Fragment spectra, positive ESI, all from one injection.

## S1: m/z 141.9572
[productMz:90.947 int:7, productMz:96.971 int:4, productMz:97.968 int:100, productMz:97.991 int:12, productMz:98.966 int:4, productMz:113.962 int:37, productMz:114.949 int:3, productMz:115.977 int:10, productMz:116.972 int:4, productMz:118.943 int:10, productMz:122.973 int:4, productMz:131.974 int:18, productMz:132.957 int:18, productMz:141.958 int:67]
Likely inorganic or metal-containing ion. Estimated probability 0.80. Observed at 810 s.

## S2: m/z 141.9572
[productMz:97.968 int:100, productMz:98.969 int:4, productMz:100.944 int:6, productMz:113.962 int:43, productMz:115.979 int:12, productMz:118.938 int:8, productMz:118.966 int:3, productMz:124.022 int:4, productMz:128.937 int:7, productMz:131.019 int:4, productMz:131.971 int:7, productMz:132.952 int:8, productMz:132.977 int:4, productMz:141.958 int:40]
Likely inorganic or metal-containing ion. Estimated probability 0.80. Observed at 812 s.

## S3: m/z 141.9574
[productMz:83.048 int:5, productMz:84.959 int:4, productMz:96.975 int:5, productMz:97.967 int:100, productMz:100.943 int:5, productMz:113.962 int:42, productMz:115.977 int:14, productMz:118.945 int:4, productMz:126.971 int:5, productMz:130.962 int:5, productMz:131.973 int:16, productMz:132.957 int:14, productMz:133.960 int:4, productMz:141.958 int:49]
Likely inorganic or metal-containing ion. Estimated probability 0.80. Observed at 811 s.

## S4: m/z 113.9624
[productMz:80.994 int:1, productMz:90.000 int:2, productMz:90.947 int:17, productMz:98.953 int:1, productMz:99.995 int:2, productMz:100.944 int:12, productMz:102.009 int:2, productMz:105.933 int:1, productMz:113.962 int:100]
Likely inorganic or metal-containing ion. Estimated probability 0.80. Observed at 808 s.

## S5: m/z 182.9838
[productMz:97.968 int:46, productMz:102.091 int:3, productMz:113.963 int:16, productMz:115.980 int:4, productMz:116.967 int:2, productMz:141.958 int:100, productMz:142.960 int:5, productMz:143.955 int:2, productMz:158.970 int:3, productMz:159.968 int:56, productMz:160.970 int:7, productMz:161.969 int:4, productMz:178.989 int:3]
Likely inorganic or metal-containing ion. Estimated probability 0.80. Observed at 809 s.

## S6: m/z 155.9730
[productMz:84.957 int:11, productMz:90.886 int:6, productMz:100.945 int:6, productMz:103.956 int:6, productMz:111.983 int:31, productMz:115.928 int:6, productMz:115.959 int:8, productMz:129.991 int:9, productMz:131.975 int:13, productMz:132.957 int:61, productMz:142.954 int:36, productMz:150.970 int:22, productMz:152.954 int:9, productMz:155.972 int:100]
Likely inorganic or metal-containing ion. Estimated probability 0.80. Observed at 808 s.

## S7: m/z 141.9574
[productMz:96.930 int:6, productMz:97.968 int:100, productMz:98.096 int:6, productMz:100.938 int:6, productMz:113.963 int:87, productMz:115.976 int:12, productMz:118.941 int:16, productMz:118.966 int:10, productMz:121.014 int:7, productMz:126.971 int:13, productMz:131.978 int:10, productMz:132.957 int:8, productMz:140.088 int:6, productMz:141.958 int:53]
Likely inorganic or metal-containing ion. Estimated probability 0.80. Observed at 809 s.

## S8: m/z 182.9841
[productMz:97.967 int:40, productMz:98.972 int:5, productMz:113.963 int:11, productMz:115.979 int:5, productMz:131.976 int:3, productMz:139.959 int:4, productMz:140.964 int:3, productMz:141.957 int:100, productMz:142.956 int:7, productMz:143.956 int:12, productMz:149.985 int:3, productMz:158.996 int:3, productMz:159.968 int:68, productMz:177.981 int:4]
Likely inorganic or metal-containing ion. Estimated probability 0.80. Observed at 808 s.

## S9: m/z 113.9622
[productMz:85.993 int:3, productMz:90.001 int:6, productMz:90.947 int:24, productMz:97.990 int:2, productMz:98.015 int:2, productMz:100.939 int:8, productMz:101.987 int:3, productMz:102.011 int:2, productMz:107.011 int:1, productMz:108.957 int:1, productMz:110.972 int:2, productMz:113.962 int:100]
Reads as iron adduct ion (FeC2H4NO+). A better scan would help confirm this. Estimated probability 0.87. Observed at 806 s.

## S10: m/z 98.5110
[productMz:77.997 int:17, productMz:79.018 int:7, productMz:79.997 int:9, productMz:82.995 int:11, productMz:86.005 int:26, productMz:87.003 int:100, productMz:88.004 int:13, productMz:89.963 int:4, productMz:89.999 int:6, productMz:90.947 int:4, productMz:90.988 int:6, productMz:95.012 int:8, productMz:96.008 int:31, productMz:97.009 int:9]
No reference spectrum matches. No formula scored well. Observed at 809 s.

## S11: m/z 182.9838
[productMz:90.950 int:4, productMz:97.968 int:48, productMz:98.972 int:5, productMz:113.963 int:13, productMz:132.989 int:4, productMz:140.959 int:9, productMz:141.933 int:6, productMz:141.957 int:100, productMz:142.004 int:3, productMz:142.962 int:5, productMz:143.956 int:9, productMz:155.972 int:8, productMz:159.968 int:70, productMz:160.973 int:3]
Likely inorganic or metal-containing ion. Estimated probability 0.80. Observed at 806 s.

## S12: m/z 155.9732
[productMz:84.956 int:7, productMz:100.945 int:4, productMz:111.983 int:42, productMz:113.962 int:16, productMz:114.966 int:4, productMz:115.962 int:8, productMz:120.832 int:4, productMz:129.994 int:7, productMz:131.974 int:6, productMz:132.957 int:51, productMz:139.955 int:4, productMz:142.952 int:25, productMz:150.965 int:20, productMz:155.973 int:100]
Likely inorganic or metal-containing ion. Estimated probability 0.80. Observed at 811 s.

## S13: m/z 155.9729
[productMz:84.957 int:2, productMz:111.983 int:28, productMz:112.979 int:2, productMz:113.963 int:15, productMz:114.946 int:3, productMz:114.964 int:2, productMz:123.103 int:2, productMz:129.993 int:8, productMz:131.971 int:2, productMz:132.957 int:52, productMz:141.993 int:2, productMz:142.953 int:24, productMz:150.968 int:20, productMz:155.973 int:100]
Likely inorganic or metal-containing ion. Estimated probability 0.80. Observed at 813 s.

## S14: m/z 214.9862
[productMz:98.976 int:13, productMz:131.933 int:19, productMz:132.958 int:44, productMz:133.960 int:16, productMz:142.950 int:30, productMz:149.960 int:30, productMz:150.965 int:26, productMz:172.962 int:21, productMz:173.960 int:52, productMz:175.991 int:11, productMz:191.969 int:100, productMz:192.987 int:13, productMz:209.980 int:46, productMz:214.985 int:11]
Likely inorganic or metal-containing ion. Estimated probability 0.80. Observed at 804 s.

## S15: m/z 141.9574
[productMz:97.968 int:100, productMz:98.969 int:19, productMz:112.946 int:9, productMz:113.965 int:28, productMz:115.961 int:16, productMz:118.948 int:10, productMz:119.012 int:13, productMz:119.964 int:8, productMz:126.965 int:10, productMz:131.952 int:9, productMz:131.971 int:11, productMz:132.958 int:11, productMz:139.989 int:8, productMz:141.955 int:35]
Likely inorganic or metal-containing ion. Estimated probability 0.80. Observed at 805 s.

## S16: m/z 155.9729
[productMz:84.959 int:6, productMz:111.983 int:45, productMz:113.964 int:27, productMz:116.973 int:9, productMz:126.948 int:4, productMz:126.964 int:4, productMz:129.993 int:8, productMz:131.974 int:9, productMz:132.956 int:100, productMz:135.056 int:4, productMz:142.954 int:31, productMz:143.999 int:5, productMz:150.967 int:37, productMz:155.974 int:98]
Likely inorganic or metal-containing ion. Estimated probability 0.80. Observed at 810 s.

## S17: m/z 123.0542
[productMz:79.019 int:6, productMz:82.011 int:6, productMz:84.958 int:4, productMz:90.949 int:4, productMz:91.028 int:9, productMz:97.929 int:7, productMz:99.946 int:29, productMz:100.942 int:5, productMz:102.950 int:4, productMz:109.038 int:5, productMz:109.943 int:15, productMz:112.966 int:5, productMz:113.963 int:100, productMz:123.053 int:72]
Tentative composition C6H7N2O+. Much of the strong signal is not assigned to this ion. Observed at 805 s.

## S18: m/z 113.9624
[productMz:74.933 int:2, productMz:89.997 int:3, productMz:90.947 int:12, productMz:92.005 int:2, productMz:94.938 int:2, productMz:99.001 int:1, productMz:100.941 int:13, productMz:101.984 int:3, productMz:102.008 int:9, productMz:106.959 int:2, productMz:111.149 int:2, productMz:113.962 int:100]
Reads as iron adduct ion (FeC2H4NO+). A better scan would help confirm this. Estimated probability 0.90. Observed at 804 s.

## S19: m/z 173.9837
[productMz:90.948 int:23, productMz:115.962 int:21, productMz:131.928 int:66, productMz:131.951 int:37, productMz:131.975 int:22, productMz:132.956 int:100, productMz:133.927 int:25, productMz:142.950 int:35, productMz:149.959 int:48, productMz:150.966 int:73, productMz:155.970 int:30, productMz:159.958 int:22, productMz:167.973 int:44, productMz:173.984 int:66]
Tentative composition C5H4NO4S+. A better scan would help confirm this. Much of the strong signal is not assigned to this ion. Observed at 813 s.

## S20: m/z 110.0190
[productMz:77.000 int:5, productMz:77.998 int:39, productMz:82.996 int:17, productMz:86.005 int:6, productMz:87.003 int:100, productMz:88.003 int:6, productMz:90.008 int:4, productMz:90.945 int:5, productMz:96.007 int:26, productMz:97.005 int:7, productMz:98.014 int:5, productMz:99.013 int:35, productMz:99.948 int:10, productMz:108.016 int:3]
Reads as magnesium adduct ion (MgC2H7O2Na+). Estimated probability 0.81. Observed at 810 s.

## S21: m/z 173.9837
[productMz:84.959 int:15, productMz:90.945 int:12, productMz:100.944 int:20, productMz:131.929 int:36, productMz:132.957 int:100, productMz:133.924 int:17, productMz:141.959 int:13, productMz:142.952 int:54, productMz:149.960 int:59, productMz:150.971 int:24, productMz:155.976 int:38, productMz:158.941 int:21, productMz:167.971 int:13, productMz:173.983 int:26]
Likely inorganic or metal-containing ion. Estimated probability 0.80. Observed at 812 s.

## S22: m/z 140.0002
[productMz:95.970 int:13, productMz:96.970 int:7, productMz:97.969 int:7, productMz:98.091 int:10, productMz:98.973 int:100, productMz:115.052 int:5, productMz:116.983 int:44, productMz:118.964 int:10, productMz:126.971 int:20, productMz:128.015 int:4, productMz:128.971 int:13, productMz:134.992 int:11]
Likely inorganic or metal-containing ion. Estimated probability 0.80. Observed at 804 s.

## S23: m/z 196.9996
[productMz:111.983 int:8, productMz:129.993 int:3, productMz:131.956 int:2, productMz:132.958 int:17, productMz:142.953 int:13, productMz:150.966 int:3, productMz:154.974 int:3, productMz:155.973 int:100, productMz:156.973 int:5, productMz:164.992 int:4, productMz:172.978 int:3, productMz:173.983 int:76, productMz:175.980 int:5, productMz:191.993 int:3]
Likely inorganic or metal-containing ion. Estimated probability 0.80. Observed at 812 s.

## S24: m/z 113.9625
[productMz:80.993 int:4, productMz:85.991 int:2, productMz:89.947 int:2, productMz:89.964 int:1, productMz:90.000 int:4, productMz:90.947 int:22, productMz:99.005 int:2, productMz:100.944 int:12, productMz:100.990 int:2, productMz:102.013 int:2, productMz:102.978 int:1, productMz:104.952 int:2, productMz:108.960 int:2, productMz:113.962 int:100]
Likely inorganic or metal-containing ion. Estimated probability 0.80. Observed at 807 s.

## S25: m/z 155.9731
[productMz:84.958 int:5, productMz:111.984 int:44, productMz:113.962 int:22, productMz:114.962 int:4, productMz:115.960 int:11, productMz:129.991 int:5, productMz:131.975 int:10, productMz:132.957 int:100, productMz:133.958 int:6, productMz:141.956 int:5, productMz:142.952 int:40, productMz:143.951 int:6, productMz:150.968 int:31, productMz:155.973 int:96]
Likely inorganic or metal-containing ion. Estimated probability 0.80. Observed at 812 s.

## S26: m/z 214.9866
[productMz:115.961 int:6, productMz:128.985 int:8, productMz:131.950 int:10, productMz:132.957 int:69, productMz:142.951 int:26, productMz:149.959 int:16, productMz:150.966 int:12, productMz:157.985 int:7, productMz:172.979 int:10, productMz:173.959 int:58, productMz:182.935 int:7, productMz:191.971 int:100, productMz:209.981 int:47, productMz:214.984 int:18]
Likely inorganic or metal-containing ion. Estimated probability 0.80. Observed at 806 s.

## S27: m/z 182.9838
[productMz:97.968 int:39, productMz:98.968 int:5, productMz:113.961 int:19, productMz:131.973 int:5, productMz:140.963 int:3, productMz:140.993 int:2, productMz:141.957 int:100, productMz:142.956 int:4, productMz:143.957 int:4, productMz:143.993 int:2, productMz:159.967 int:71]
Likely inorganic or metal-containing ion. Estimated probability 0.80. Observed at 810 s.

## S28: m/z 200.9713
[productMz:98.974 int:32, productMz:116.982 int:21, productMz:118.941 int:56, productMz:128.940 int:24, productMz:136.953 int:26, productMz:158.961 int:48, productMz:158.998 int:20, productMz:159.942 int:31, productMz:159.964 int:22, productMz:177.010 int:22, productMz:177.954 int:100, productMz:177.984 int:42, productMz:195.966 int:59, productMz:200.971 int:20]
Likely inorganic or metal-containing ion. Estimated probability 0.80. Observed at 807 s.

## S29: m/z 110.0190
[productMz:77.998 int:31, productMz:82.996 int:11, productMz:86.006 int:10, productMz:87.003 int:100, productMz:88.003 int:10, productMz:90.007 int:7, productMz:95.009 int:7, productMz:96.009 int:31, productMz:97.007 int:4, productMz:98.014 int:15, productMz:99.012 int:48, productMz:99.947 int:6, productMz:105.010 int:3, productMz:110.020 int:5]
Reads as magnesium adduct ion (MgC2H7O2Na+). Estimated probability 0.81. Observed at 809 s.

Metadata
Species: Mus musculus
Acquired on: maXis
Health: autism spectrum disorder model
Project: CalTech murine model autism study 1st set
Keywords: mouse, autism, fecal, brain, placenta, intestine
